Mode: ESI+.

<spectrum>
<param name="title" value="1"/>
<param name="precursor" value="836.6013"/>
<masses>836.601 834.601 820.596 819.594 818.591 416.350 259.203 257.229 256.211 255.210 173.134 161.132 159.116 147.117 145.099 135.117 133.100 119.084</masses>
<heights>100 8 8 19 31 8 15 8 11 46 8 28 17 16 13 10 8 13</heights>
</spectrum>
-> Best ion formula, uncertain: C51H82NO8+. (p = 0.70). RT = 4.9 min.
Annotated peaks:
m/z 133.100 C10H13+
m/z 135.117 C10H15+
m/z 159.116 C12H15+
m/z 818.591 C51H80NO7+ loss of H2O
m/z 836.601 C51H82NO8+ (precursor)

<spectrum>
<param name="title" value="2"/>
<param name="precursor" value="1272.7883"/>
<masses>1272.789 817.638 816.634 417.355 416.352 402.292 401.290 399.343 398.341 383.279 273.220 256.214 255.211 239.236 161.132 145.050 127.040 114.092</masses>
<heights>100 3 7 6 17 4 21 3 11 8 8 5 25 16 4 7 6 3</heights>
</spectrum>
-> Ion C66H114NO22+, likely [M+H]+ of C66H113NO22; structure open. (p = 0.71). RT = 5.9 min.
Annotated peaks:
m/z 114.092 C6H12NO+
m/z 239.236 C16H31O+
m/z 383.279 C22H39O5+
m/z 398.341 C27H44NO+
m/z 401.290 C22H41O6+
m/z 816.634 C49H86NO8+
m/z 1272.789 C66H114NO22+ (precursor)

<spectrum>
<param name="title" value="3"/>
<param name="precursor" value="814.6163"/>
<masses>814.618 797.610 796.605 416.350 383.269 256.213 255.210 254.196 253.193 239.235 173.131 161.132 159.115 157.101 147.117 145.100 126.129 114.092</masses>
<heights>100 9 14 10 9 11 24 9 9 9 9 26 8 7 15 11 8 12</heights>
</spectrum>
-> Mass differences fit H2O to 796.605. Low-mass fragments fit 157.101 C12H13+. RT = 5.8 min

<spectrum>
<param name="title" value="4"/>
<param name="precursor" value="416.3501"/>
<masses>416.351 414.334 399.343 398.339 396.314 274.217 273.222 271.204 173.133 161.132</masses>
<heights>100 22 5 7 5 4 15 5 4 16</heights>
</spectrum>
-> Composition C27H46NO2+; not identified further. (p = 1.00). RT = 5.8 min.
Annotated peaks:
m/z 173.133 C13H17+
m/z 271.204 C19H27O+
m/z 274.217 C18H28NO+
m/z 398.339 C27H44NO+ loss of H2O

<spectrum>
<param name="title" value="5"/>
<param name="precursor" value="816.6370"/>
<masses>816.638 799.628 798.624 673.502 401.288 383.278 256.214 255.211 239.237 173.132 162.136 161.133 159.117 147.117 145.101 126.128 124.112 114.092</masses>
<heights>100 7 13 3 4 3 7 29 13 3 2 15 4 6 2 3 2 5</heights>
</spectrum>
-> Mass differences fit H2O to 798.624. Low-mass fragments fit 173.132 C13H17+, 159.117 C12H15+, 145.101 C11H13+, 124.112 C8H14N+. RT = 5.9 min

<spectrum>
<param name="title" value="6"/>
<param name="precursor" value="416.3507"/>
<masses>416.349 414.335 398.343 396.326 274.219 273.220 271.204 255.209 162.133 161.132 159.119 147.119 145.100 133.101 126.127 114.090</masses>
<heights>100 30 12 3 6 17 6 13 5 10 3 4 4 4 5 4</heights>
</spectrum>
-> Composition C27H46NO2+; not identified further. (p = 1.00). RT = 4.8 min.
Annotated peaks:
m/z 114.090 C6H12NO+
m/z 133.101 C10H13+
m/z 271.204 C19H27O+
m/z 398.343 C27H44NO+ loss of H2O

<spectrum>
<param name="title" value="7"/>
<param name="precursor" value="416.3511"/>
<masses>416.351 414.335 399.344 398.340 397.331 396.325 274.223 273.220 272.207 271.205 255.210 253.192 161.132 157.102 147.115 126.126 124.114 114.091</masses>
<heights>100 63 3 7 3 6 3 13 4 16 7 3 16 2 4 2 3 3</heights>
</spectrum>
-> Composition C27H46NO2+; not identified further. RT = 4.7 min

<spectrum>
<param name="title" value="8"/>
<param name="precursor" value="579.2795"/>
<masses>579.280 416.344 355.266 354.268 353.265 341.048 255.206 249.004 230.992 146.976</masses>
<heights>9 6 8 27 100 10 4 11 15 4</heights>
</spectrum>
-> Likely the lipid SQMG 16:0 (C25H48O11S, [M+Na]+). (p = 0.74). RT = 5.7 min.
Annotated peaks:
m/z 353.265 C19H38NaO4+
m/z 579.280 C25H48NaO11S+ (precursor)

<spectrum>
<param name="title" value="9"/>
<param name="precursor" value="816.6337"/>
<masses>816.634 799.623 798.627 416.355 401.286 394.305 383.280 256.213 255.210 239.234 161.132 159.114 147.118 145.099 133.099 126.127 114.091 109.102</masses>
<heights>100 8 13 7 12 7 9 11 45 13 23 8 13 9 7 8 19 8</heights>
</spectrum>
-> Mass differences fit H2O to 798.627. Low-mass fragments fit 109.102 C8H13+. RT = 5.7 min

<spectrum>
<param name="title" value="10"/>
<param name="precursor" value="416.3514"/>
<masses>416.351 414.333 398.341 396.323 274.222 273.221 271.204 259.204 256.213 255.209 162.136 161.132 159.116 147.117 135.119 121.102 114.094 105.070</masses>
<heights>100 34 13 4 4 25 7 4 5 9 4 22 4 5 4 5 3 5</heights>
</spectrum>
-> Composition C27H46NO2+; not identified further. (p = 1.00). RT = 4.9 min.
Annotated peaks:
m/z 105.070 C8H9+
m/z 121.102 C9H13+
m/z 159.116 C12H15+
m/z 259.204 C18H27O+
m/z 271.204 C19H27O+
m/z 398.341 C27H44NO+ loss of H2O

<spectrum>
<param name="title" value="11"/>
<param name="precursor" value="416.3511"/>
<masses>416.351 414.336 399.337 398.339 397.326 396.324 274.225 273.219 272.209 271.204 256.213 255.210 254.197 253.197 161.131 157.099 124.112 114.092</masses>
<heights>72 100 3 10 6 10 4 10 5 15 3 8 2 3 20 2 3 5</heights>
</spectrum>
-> Composition C27H46NO2+; not identified further. RT = 4.8 min

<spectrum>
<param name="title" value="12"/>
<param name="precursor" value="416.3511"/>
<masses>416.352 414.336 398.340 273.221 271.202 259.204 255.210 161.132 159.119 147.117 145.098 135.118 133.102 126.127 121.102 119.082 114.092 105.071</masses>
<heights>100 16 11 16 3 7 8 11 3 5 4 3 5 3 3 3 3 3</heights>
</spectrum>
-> Composition C27H46NO2+; not identified further. (p = 1.00). RT = 4.9 min.
Annotated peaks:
m/z 105.071 C8H9+
m/z 114.092 C6H12NO+
m/z 133.102 C10H13+
m/z 135.118 C10H15+
m/z 259.204 C18H27O+
m/z 398.340 C27H44NO+ loss of H2O

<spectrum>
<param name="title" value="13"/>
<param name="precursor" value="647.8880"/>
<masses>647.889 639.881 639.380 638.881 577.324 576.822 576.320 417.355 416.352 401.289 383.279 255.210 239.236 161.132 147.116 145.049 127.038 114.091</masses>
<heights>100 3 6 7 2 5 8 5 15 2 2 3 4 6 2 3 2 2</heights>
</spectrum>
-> No confident match or formula. RT = 5.9 min

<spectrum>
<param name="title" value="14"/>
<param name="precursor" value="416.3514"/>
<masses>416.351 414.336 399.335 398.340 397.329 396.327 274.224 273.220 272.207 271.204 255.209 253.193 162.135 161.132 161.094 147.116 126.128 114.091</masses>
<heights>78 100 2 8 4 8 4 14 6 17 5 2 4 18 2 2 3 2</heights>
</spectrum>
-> Composition C27H46NO2+; not identified further. RT = 4.7 min

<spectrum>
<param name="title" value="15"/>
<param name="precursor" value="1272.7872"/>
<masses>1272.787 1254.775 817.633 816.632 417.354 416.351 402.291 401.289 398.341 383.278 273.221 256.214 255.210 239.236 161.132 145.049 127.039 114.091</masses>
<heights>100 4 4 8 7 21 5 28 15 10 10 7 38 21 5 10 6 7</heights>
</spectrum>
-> Ion C66H114NO22+, likely [M+H]+ of C66H113NO22; structure open. (p = 0.71). RT = 5.9 min.
Annotated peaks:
m/z 114.091 C6H12NO+
m/z 239.236 C16H31O+
m/z 383.278 C22H39O5+
m/z 398.341 C27H44NO+
m/z 401.289 C22H41O6+
m/z 816.632 C49H86NO8+
m/z 1254.775 C66H112NO21+ loss of H2O
m/z 1272.787 C66H114NO22+ (precursor)

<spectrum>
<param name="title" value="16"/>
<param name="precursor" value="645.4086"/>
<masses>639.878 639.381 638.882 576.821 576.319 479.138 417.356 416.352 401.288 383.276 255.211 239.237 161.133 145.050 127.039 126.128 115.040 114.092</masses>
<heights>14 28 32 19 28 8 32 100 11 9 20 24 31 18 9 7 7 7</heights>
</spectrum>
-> Low-mass fragments fit 114.092 C6H12NO+. RT = 5.9 min

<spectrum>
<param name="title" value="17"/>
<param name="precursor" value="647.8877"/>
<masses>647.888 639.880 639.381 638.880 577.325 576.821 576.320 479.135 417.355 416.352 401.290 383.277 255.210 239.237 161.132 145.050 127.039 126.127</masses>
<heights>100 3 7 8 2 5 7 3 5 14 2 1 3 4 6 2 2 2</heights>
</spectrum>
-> Unknown. RT = 5.9 min

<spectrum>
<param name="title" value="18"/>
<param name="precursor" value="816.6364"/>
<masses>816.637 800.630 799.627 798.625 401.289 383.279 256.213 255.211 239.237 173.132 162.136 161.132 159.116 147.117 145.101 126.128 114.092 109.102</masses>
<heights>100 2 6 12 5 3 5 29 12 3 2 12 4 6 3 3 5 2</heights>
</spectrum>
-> Mass differences fit H2O to 798.625. Low-mass fragments fit 173.132 C13H17+, 159.116 C12H15+, 145.101 C11H13+, 109.102 C8H13+. RT = 5.9 min

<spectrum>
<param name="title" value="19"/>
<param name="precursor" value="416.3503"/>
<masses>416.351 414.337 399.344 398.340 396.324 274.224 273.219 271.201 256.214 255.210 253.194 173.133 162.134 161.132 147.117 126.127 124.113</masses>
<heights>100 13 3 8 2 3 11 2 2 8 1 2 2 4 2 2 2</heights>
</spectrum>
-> Composition C27H46NO2+; not identified further. Likely class: Steroids and steroid derivatives. (p = 1.00). RT = 5.9 min.
Annotated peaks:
m/z 124.113 C8H14N+
m/z 173.133 C13H17+
m/z 398.340 C27H44NO+ loss of H2O

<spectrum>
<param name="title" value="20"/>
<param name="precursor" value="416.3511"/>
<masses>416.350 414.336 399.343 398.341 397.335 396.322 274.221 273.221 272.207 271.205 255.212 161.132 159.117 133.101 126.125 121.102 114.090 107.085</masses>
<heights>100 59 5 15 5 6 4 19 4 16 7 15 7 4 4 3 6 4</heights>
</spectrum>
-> Composition C27H46NO2+; not identified further. Likely class: Steroids and steroid derivatives. (p = 1.00). RT = 4.8 min.
Annotated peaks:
m/z 107.085 C8H11+
m/z 121.102 C9H13+
m/z 133.101 C10H13+
m/z 159.117 C12H15+
m/z 271.205 C19H27O+
m/z 398.341 C27H44NO+ loss of H2O

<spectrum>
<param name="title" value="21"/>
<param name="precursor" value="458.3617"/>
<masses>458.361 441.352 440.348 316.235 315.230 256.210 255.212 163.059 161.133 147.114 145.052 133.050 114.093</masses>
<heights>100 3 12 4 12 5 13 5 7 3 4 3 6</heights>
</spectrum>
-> Low-mass fragments fit 114.093 C6H12NO+. RT = 5.4 min

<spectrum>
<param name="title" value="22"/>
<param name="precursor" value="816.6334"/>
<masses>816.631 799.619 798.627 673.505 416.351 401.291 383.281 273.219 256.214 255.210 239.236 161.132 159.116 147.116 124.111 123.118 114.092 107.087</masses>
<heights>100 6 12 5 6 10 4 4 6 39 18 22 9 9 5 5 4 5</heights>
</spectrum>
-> Mass differences fit H2O to 798.627. Low-mass fragments fit 114.092 C6H12NO+. RT = 5.7 min

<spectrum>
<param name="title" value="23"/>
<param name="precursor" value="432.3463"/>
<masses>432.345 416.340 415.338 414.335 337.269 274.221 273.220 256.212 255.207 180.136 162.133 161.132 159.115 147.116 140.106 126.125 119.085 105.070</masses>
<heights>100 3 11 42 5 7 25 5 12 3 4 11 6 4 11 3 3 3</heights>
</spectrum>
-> Best ion formula, uncertain: C27H46NO3+. The call may need more than this one scan. (p = 0.62). RT = 5.1 min.
Annotated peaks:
m/z 105.070 C8H9+
m/z 119.085 C9H11+
m/z 140.106 C8H14NO+
m/z 414.335 C27H44NO2+ loss of H2O
m/z 432.345 C27H46NO3+ (precursor)

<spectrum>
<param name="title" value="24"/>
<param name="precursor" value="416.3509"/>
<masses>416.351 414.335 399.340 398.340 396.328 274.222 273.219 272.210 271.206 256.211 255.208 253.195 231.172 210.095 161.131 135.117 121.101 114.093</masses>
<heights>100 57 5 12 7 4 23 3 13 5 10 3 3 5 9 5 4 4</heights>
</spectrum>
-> Composition C27H46NO2+; not identified further. RT = 4.8 min

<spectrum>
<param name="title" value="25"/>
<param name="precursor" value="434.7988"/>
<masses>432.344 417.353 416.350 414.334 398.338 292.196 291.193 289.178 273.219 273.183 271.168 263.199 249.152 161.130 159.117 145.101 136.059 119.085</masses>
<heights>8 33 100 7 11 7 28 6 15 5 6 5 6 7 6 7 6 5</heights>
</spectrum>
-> Low-mass fragments fit 159.117 C12H15+, 145.101 C11H13+. RT = 4.7 min

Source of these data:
Organism: Solanum lycopersicum
MS platform: maXis
Material: dead petiole
Method: maXis QTOF, C18, positive mode
Project: 3D Nightshade MaXis
Accession: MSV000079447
